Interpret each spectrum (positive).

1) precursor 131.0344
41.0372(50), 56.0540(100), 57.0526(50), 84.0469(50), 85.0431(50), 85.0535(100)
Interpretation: Best ion formula, uncertain: C5H7O4+. Another ion of the same compound would help confirm this. Much of the strong signal is not assigned to this ion. The spectrum may be mixed. It comes off at 403 s.

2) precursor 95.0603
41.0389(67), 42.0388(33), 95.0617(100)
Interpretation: C5H7N2+; most likely C5H6N2 as [M+H]+. No structure assigned. A better scan would help confirm this. It comes off at 399 s.

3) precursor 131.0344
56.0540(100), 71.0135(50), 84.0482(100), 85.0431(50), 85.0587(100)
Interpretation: Best ion formula, uncertain: C5H7O4+. Another ion of the same compound would help confirm this. Much of the strong signal is not assigned to this ion. The spectrum may be mixed. It comes off at 399 s.

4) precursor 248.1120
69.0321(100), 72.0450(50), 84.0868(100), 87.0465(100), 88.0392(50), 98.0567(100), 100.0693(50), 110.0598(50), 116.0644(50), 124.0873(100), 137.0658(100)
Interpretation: Ion formula C10H18NO6+; adduct and structure open. A better scan would help confirm this. It comes off at 402 s.

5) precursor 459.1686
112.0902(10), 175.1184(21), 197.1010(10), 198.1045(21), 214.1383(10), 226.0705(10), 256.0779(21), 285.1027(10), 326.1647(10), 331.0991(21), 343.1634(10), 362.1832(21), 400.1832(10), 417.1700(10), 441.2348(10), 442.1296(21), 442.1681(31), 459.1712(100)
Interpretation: [2M+Na]+ of C8H14N2O5; best candidate, uncertain: CC(NC(=O)CCC(N)C(=O)O)C(=O)O. Likely class: Carboxylic acids and derivatives. Another ion of the same compound would help confirm this. It comes off at 402 s.

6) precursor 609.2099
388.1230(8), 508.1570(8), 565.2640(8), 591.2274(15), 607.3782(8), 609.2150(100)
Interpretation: Ion formula C22H38N2NaO16+; adduct and structure open. A better scan would help confirm this. It comes off at 409 s.

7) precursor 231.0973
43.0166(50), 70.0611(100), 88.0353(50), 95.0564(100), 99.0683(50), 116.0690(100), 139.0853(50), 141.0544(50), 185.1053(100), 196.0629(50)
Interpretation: Ion formula C9H15N2O5+; adduct and structure open. A better scan would help confirm this. It comes off at 398 s.

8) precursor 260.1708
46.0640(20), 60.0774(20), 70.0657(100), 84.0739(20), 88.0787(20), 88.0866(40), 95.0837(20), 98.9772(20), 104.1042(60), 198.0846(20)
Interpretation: C10H22N5O3+; most likely C10H21N5O3 as [M+H]+. No structure assigned. Likely class: Carboxylic acids and derivatives. A better scan would help confirm this. It comes off at 409 s.
Candidates for C10H21N5O3 [M+H]+, with the chance of each: CN(C)C(=N)NCCCC(N)C(=O)NCC(=O)O (in silico) 0.18 | something else 0.82

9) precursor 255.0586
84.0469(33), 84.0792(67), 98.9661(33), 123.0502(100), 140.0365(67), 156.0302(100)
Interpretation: Best ion formula, uncertain: C8H12N2NaO6+. Another ion of the same compound would help confirm this. It comes off at 402 s.

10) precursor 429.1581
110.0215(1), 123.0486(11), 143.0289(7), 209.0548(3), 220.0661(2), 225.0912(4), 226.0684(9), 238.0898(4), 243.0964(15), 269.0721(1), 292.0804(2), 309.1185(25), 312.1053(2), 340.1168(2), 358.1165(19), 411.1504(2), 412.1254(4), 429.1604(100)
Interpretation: Best ion formula, uncertain: C15H26N4NaO9+. Another ion of the same compound would help confirm this. It comes off at 404 s.

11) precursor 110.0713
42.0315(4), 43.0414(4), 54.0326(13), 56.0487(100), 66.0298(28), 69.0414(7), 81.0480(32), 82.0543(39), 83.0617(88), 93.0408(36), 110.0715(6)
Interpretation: Best ion formula, uncertain: C5H8N3+. May be an in-source fragment. It comes off at 399 s.

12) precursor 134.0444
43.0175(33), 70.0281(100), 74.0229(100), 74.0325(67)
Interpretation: Tentatively Aspartic acid, NC(CC(=O)O)C(=O)O or a related isomer (C4H7NO4, [M+H]+). Likely class: Carboxylic acids and derivatives. It comes off at 402 s.
Candidates for C4H7NO4 [M+H]+, with the chance of each: Aspartic acid, NC(CC(=O)O)C(=O)O 0.41 | something else 0.59

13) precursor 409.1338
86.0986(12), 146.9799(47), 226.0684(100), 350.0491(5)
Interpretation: C13H27N2NaO9P+; most likely C13H27N2O9P as [M+Na]+. No structure assigned. It comes off at 404 s.
Candidates for C13H27N2O9P [M+Na]+, with the chance of each: CC(=O)NC1C(OP(=O)([O-])OCC[N+](C)(C)C)OC(CO)C(O)C1O (in silico) 0.15 | something else 0.85

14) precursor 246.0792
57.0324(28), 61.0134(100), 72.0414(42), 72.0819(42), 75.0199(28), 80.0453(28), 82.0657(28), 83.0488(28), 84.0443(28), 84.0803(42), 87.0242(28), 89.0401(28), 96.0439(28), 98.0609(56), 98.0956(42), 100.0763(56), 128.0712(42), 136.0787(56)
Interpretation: Low-mass fragments fit 98.0956 C6H12N+, 84.0803 C5H10N+, 82.0657 C5H8N+, 72.0819 C4H10N+, 57.0324 C3H5O+. It comes off at 400 s.

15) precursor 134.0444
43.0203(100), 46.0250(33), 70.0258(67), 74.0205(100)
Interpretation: Ion formula C4H8NO4+; adduct and structure open. A better scan would help confirm this. Much of the strong signal is not assigned to this ion. It comes off at 401 s.

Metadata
Organism or sample type: Homo sapiens
Acquired on: ABI Sciex 6600 TripleTOF
Study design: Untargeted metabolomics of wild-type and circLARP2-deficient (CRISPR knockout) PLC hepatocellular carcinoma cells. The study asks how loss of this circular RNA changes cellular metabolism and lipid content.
Material: Cultured cells
Strain: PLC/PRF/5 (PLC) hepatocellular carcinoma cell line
Genotype: circLARP2 knockout
Run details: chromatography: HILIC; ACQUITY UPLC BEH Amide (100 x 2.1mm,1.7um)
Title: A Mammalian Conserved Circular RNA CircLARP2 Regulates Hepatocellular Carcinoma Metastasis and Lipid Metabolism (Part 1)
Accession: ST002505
